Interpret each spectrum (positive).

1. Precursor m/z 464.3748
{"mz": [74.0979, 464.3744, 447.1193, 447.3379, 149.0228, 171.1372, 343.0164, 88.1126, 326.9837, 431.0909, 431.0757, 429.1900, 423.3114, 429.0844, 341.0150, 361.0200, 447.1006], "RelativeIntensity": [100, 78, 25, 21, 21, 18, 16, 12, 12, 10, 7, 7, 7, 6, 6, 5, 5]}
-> Tentative composition C28H50NO4+. This scan alone may not settle the call. RT = 8.7 min

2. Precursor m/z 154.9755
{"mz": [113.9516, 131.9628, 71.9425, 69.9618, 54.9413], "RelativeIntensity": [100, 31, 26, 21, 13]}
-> Reads as inorganic or metal-containing ion. Estimated probability 0.80. RT = 9.9 min

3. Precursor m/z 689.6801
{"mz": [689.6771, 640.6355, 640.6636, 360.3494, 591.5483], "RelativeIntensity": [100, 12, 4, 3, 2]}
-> Reads as inorganic or metal-containing ion. Estimated probability 0.65. RT = 9.3 min

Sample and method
Source: Homo sapiens
Sample metadata: clinical group: proliferative diabetic retinopathy; material: vitreous body; method: positive mode
Dataset: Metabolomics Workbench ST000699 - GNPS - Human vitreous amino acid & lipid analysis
Keywords: Metabolomics Workbench, ST000699, MS analysis
